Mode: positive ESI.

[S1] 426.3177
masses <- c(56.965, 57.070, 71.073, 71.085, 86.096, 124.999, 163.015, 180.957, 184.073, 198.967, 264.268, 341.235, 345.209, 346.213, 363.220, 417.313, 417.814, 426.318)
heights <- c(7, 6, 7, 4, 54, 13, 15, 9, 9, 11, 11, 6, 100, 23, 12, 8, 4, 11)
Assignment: Small ions: 86.096 C5H12N+, 57.070 C4H9+. It comes off at 1009 s.

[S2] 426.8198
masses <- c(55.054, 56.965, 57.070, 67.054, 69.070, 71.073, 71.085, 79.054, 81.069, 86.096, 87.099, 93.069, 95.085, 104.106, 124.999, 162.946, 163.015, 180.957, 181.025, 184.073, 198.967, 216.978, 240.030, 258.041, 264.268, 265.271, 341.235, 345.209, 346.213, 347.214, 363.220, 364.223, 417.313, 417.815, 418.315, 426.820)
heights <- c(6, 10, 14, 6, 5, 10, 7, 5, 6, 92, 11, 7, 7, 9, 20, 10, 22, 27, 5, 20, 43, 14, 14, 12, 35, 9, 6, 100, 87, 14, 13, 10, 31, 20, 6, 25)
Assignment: Small ions: 104.106 C5H14NO+, 95.085 C7H11+, 93.069 C7H9+, 86.096 C5H12N+, 81.069 C6H9+, 79.054 C6H7+, 71.085 C5H11+, 69.070 C5H9+, 67.054 C5H7+, 57.070 C4H9+, 55.054 C4H7+. It comes off at 1010 s.

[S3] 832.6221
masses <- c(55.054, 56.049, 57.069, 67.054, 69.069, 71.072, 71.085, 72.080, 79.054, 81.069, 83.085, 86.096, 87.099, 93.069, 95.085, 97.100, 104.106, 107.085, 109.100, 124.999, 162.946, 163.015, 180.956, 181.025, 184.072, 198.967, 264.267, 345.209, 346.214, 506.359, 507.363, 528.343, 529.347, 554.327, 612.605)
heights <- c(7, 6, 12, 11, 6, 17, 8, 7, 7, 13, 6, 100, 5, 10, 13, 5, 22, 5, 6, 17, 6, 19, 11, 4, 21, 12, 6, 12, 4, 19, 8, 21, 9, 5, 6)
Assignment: Small ions: 109.100 C8H13+, 107.085 C8H11+, 104.106 C5H14NO+, 95.085 C7H11+, 93.069 C7H9+, 86.096 C5H12N+, 83.085 C6H11+, 81.069 C6H9+, 79.054 C6H7+, 72.080 C4H10N+, 71.085 C5H11+, 69.069 C5H9+, 67.054 C5H7+, 57.069 C4H9+, 56.049 C3H6N+, 55.054 C4H7+. It comes off at 1011 s.

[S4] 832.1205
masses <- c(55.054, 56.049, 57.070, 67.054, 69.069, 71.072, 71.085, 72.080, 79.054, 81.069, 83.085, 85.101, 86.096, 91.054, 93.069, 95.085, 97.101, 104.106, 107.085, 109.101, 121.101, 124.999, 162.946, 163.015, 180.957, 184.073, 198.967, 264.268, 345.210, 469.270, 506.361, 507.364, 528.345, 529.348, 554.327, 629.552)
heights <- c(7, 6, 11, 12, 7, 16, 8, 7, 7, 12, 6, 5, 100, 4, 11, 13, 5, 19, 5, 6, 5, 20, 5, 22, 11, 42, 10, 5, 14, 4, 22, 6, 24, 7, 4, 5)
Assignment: Small ions: 109.101 C8H13+, 104.106 C5H14NO+, 95.085 C7H11+, 93.069 C7H9+, 86.096 C5H12N+, 83.085 C6H11+, 81.069 C6H9+, 79.054 C6H7+, 72.080 C4H10N+, 71.085 C5H11+, 69.069 C5H9+, 67.054 C5H7+, 57.070 C4H9+, 56.049 C3H6N+, 55.054 C4H7+. It comes off at 1011 s.

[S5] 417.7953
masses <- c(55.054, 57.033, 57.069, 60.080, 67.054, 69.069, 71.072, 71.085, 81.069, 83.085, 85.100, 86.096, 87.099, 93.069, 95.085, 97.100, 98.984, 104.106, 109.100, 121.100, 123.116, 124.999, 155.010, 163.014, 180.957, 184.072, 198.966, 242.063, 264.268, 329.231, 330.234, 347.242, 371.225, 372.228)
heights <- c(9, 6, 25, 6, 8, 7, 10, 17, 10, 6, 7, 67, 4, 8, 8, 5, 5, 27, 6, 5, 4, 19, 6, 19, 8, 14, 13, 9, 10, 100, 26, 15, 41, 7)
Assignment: Small ions: 109.100 C8H13+, 104.106 C5H14NO+, 95.085 C7H11+, 93.069 C7H9+, 86.096 C5H12N+, 85.100 C6H13+, 83.085 C6H11+, 81.069 C6H9+, 71.085 C5H11+, 69.069 C5H9+, 67.054 C5H7+, 60.080 C3H10N+, 57.069 C4H9+, 57.033 C3H5O+, 55.054 C4H7+. It comes off at 1011 s.

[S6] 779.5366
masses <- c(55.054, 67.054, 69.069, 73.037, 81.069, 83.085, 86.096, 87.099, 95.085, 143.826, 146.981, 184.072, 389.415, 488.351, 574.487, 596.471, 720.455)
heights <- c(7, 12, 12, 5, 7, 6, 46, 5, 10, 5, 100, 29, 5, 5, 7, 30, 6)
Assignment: Probably PC 34:3, C42H78NO8P, as [M+Na]+. What was isolated is the M+1 isotope of that ion. Confidence 0.83. It comes off at 1013 s.

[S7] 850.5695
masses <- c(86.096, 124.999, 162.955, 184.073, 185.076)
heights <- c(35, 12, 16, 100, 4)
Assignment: Tentative composition C46H86KNO8P+. This ion alone may not settle the call. Confidence 0.52. It comes off at 1013 s.
Fragment ions: 86.096 C5H12N+; 162.955 C2H5KO4P+

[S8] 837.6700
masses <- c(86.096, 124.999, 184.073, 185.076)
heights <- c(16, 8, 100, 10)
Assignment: Tentative composition C47H93N2NaO6P+. What was isolated is the M+2 isotope of that ion. Confidence 0.74. It comes off at 1014 s.

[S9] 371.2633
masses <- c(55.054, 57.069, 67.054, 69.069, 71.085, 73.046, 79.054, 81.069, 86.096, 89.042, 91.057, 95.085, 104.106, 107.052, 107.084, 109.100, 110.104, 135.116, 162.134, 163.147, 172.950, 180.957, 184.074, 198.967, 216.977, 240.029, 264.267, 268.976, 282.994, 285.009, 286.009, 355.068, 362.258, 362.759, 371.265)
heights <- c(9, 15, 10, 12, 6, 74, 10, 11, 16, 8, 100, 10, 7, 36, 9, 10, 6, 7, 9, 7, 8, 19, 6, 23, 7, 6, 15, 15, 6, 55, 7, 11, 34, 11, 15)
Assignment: Small ions: 163.147 C12H19+, 135.116 C10H15+, 109.100 C8H13+, 104.106 C5H14NO+, 95.085 C7H11+, 86.096 C5H12N+, 81.069 C6H9+, 79.054 C6H7+, 71.085 C5H11+, 69.069 C5H9+, 67.054 C5H7+, 57.069 C4H9+, 55.054 C4H7+. It comes off at 1014 s.

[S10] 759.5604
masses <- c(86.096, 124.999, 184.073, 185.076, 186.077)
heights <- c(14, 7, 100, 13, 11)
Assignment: Tentative composition C39H81N2NaO8P+. This ion alone may not settle the call. Confidence 0.75. It comes off at 1014 s.
Fragment ions: 86.096 C5H12N+

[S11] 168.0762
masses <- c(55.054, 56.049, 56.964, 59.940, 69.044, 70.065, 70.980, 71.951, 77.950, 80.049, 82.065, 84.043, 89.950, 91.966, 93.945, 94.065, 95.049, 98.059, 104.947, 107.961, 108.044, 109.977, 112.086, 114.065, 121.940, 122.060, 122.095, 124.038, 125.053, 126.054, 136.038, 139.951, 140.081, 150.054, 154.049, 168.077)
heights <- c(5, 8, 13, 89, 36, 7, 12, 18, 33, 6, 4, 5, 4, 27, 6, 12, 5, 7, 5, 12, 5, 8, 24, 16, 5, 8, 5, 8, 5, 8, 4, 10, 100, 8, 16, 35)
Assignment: Tentative composition C7H10N3O2+. This scan alone may not settle the call. It comes off at 1015 s.

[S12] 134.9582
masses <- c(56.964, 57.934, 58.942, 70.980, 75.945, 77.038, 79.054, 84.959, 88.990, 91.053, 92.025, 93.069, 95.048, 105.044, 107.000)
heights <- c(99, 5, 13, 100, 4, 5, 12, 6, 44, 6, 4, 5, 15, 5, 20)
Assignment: Unknown. It comes off at 1015 s.

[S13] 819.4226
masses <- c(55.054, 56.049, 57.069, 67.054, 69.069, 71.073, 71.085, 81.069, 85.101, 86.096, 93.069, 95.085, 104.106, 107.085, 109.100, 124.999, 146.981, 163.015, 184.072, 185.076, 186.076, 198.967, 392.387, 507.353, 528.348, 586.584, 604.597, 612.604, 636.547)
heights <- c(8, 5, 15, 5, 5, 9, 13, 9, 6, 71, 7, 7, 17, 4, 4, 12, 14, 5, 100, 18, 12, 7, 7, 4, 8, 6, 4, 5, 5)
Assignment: Small ions: 104.106 C5H14NO+, 95.085 C7H11+, 93.069 C7H9+, 86.096 C5H12N+, 85.101 C6H13+, 81.069 C6H9+, 71.085 C5H11+, 69.069 C5H9+, 57.069 C4H9+, 56.049 C3H6N+, 55.054 C4H7+. It comes off at 1015 s.

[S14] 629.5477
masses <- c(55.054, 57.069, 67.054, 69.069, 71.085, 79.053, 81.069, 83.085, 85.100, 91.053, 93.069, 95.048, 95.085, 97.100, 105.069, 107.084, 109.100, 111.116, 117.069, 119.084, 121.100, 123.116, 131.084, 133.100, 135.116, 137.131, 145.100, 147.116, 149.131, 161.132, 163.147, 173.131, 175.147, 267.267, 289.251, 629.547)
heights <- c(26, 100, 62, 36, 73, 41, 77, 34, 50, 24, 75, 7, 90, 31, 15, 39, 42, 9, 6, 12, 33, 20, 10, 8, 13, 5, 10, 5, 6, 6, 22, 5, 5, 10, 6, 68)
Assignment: Tentative composition C41H73O4+. Confidence 0.74. It comes off at 1016 s.
Fragment ions: 55.054 C4H7+; 57.069 C4H9+; 67.054 C5H7+; 69.069 C5H9+; 71.085 C5H11+; 79.053 C6H7+; 81.069 C6H9+; 83.085 C6H11+; 85.100 C6H13+; 91.053 C7H7+; 93.069 C7H9+; 95.048 C6H7O+; 95.085 C7H11+; 97.100 C7H13+; 105.069 C8H9+; 107.084 C8H11+; 109.100 C8H13+; 111.116 C8H15+; 117.069 C9H9+; 119.084 C9H11+; 121.100 C9H13+; 123.116 C9H15+; 131.084 C10H11+; 133.100 C10H13+; 135.116 C10H15+; 137.131 C10H17+; 145.100 C11H13+; 147.116 C11H15+; 149.131 C11H17+; 161.132 C12H17+; 163.147 C12H19+; 173.131 C13H17+; 175.147 C13H19+; 267.267 C18H35O+; 289.251 C20H33O+; 629.547 C41H73O4+ (precursor)

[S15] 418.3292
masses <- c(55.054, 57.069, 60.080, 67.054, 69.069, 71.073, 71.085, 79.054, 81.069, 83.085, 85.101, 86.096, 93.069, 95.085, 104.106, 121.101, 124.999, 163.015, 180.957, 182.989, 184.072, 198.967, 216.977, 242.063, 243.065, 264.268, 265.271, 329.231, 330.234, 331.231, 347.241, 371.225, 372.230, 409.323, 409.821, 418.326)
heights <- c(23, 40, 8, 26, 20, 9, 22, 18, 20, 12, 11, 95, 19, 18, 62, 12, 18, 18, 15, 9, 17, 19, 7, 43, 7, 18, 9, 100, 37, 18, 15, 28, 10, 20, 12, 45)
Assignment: Small ions: 121.101 C9H13+, 104.106 C5H14NO+, 95.085 C7H11+, 93.069 C7H9+, 86.096 C5H12N+, 85.101 C6H13+, 83.085 C6H11+, 81.069 C6H9+, 79.054 C6H7+, 71.085 C5H11+, 69.069 C5H9+, 67.054 C5H7+, 60.080 C3H10N+, 57.069 C4H9+, 55.054 C4H7+. It comes off at 1017 s.

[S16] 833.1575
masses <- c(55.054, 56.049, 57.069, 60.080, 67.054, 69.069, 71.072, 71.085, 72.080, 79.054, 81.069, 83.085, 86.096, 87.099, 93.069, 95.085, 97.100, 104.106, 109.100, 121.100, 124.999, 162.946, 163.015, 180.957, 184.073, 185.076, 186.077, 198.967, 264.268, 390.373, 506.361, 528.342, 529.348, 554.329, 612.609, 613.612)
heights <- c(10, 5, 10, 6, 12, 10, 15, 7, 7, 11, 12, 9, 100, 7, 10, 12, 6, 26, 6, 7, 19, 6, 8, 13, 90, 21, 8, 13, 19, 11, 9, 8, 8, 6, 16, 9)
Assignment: Small ions: 121.100 C9H13+, 109.100 C8H13+, 104.106 C5H14NO+, 97.100 C7H13+, 95.085 C7H11+, 93.069 C7H9+, 86.096 C5H12N+, 83.085 C6H11+, 81.069 C6H9+, 79.054 C6H7+, 72.080 C4H10N+, 71.085 C5H11+, 69.069 C5H9+, 67.054 C5H7+, 60.080 C3H10N+, 57.069 C4H9+, 56.049 C3H6N+, 55.054 C4H7+. It comes off at 1017 s.

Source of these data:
Species: Homo sapiens
Acquired on: Orbitrap Fusion Lumos
Run details: material: plasma (NIST RM 8231 suite); method: C18 HSS T3, positive mode; extract: cold ethanol protein precipitation; group: suite 3 material C
Dataset: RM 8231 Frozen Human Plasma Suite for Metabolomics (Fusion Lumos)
